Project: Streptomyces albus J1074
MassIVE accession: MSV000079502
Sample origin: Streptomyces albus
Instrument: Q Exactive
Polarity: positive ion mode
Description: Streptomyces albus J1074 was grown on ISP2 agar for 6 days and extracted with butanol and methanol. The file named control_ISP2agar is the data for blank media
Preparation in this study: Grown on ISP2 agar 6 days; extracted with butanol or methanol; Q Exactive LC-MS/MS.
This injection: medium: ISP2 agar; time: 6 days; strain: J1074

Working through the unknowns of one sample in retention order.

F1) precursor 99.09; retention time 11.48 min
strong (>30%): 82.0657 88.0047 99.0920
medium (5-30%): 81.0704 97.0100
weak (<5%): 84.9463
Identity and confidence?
Not annotated.

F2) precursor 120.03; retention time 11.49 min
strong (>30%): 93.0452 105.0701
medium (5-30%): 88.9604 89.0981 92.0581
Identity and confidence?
No annotation.

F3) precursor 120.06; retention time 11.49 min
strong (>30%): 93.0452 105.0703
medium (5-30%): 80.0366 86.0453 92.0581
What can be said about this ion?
Unassigned.

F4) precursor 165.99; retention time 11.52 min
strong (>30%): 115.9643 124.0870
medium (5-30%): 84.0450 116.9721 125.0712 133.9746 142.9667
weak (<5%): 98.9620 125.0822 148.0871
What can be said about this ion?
Unknown.

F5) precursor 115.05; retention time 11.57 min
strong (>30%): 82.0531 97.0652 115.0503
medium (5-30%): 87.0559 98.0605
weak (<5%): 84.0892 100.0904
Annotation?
Low-mass fragments fit 87.0559 C3H7N2O+.

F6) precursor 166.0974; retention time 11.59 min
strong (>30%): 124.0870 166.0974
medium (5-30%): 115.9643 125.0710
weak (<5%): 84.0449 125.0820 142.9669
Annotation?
Low-mass fragments fit 125.0710 C6H9N2O+, 124.0870 C6H10N3+.

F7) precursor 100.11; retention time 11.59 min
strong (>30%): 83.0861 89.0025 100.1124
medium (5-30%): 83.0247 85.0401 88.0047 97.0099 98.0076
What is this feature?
Unknown.

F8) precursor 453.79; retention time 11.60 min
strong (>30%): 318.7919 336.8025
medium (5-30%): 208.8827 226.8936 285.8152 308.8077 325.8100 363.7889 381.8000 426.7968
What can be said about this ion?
Reads as inorganic or metal-containing ion.

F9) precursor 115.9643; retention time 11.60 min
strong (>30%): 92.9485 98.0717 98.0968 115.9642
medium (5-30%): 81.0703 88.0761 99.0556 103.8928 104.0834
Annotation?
No confident match or formula.

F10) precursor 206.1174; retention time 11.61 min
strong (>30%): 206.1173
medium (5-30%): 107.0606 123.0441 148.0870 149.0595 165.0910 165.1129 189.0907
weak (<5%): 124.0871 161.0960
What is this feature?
Low-mass fragments fit 148.0870 C8H10N3+, 123.0441 C7H7O2+.

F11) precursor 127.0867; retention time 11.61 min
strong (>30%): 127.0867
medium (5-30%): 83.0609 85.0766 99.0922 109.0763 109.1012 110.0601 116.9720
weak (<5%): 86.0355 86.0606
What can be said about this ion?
Low-mass fragments fit 110.0601 C6H8NO+, 109.0763 C6H9N2+, 99.0922 C5H11N2+, 86.0606 C4H8NO+, 85.0766 C4H9N2+, 83.0609 C4H7N2+.

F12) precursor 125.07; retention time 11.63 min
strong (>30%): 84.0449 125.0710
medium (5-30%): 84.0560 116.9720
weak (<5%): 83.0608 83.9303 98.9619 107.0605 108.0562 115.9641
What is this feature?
Low-mass fragments fit 107.0605 C6H7N2+, 84.0560 C3H6N3+, 84.0449 C4H6NO+, 83.0608 C4H7N2+. Possible markers: 84.0449 (glutamate or glutamine fragment).

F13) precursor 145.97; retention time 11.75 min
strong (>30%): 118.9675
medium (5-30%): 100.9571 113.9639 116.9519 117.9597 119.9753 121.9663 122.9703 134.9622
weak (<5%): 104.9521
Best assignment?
Reads as inorganic or metal-containing ion.

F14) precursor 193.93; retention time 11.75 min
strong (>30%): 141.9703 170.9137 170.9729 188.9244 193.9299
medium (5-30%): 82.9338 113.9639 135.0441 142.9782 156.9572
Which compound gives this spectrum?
Reads as inorganic or metal-containing ion.

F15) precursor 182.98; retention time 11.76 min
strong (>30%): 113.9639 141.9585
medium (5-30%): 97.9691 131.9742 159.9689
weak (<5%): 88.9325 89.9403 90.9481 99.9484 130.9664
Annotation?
Reads as inorganic or metal-containing ion.

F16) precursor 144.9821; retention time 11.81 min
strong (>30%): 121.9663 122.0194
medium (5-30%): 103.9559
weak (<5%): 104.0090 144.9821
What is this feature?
Reads as inorganic or metal-containing ion.

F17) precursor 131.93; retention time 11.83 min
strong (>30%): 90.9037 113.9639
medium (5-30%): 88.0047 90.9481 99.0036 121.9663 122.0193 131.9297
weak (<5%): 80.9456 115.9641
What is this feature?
Reads as iron adduct ion (FeC2H3NCl+).

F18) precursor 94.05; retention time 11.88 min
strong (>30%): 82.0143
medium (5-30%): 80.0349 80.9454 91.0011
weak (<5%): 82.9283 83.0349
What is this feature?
Reads as magnesium adduct ion (MgC4H8N+).

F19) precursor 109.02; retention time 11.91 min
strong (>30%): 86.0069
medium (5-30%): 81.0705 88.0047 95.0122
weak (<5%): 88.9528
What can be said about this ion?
No annotation.

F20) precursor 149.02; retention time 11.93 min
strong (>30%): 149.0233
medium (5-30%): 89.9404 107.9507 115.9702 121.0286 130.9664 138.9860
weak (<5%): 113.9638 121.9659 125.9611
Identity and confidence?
Reads as inorganic or metal-containing ion.

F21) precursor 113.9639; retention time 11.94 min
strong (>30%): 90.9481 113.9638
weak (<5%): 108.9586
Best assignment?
Reads as inorganic or metal-containing ion.

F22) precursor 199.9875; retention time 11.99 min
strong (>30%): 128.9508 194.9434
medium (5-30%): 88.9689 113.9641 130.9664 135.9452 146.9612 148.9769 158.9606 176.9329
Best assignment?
Reads as inorganic or metal-containing ion.
